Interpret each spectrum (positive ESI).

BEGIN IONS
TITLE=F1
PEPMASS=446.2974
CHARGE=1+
429.272 19 C19H41O10+ loss of NH3
308.092 15
283.176 4 C12H27O7+
246.146 3
239.149 3
235.156 3
233.059 8
221.139 4 C10H21O5+
179.049 31
177.113 24 C8H17O4+
162.023 16
147.102 5 C7H15O3+
144.012 4
142.032 6
139.112 31 C9H15O+
136.077 3
133.086 64 C6H13O3+
131.071 3
130.050 12
120.081 3
116.017 9
110.072 5
103.039 3
93.071 5 C7H9+
89.060 100 C4H9O2+
87.045 12 C4H7O2+
86.097 17
84.082 9
84.045 21
83.050 10 C5H7O+
76.022 32
72.082 9
70.066 14
59.050 6 C3H7O+
58.996 6
56.050 3
END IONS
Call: Ion formula probably C19H44NO10+. This scan alone may not settle the call. It comes off at 2.3 min.

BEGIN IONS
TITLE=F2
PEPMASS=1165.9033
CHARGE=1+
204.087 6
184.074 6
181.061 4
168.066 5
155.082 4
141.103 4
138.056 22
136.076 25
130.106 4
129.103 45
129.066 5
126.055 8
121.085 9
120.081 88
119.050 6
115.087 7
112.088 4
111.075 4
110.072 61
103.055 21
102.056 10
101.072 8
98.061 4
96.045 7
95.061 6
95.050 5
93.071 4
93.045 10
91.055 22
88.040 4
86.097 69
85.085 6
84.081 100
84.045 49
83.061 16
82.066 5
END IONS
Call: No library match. No confident formula. Fragments with one fitting formula: 138.056 C7H8NO2+, 120.081 C8H10N+, 115.087 C5H11N2O+, 110.072 C5H8N3+, 103.055 C8H7+, 102.056 C4H8NO2+, 101.072 C4H9N2O+, 96.045 C5H6NO+, 95.061 C5H7N2+, 93.045 C5H5N2+, 91.055 C7H7+, 86.097 C5H12N+, 84.081 C5H10N+, 84.045 C4H6NO+, 83.061 C4H7N2+. It comes off at 2.5 min.

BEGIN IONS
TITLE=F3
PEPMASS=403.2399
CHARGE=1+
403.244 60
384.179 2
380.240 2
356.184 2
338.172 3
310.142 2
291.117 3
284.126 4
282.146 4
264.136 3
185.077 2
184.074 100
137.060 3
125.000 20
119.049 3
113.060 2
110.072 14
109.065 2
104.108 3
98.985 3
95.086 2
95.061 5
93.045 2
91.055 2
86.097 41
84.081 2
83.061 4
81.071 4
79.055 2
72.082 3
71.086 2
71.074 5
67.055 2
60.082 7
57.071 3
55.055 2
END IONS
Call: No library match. No confident formula. Fragments with one fitting formula: 110.072 C5H8N3+, 95.061 C5H7N2+, 86.097 C5H12N+, 60.082 C3H10N+. It comes off at 2.7 min.

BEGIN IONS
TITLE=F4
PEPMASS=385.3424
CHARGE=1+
385.345 76 C22H45N2O3+ precursor
367.338 7
322.311 17 C21H40NO+ loss of CH5NO2
184.074 7
159.118 3
145.101 4
133.102 4 C10H13+
131.086 3
130.087 40 C6H12NO2+
121.102 3
119.086 4
119.050 5 C8H7O+
117.070 4 C9H9+
109.102 4 C8H13+
109.065 16 C7H9O+
107.086 5 C8H11+
105.071 7 C8H9+
97.066 10 C6H9O+
95.086 9 C7H11+
95.050 3
93.071 7 C7H9+
91.055 8 C7H7+
86.097 4 C5H12N+
84.082 100 C5H10N+
83.086 5 C6H11+
81.071 11 C6H9+
79.055 8 C6H7+
72.082 5 C4H10N+
71.086 3
71.050 4
69.991 7
69.071 7 C5H9+
67.055 11 C5H7+
57.071 4
57.035 3
55.055 4
END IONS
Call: Ion C22H45N2O3+, likely [M+H]+ of C22H44N2O3; structure open. Class: Carboxylic acids and derivatives. It comes off at 2.7 min.
Possible structures for C22H44N2O3 [M+H]+ (probability): Lys-C16:0, CCCCCCCCCCCCCCCC(=O)NC(CCCCN)C(=O)O: 30%; 2-amino-6-(hexadecanoylamino)hexanoic acid, CCCCCCCCCCCCCCCC(=O)NCCCCC(N)C(=O)O: 20%; other: 50%

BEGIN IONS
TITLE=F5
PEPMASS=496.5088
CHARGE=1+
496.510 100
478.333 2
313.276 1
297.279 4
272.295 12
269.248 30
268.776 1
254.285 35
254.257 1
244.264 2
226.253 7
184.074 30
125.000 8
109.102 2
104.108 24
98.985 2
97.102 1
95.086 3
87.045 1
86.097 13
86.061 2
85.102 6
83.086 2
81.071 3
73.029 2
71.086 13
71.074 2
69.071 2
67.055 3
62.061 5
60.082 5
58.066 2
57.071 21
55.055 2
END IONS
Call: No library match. No confident formula. Fragments with one fitting formula: 104.108 C5H14NO+, 95.086 C7H11+, 86.097 C5H12N+, 85.102 C6H13+, 83.086 C6H11+, 81.071 C6H9+, 73.029 C3H5O2+, 71.086 C5H11+, 69.071 C5H9+, 67.055 C5H7+, 62.061 C2H8NO+, 60.082 C3H10N+, 58.066 C3H8N+, 57.071 C4H9+, 55.055 C4H7+. It comes off at 3.6 min.

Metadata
Sample origin: Mus musculus
Mass spectrometer: Q Exactive Plus
Study design: Spatial metabolomics of influenza A virus infection in mice. Systematically sectioned lung tissue and plasma from infected and uninfected mice were compared by LC-MS/MS to map metabolic perturbation across lung positions.
This injection: latitude and longitude as deposited: 35.19 N, 97.44 W; method: C8 reverse phase, positive polarity, ddMS2, Q Exactive Plus; treatment: influenza A virus infection; extract: methanol-water then dichloromethane-methanol; material: lung tissue; health: influenza
Study: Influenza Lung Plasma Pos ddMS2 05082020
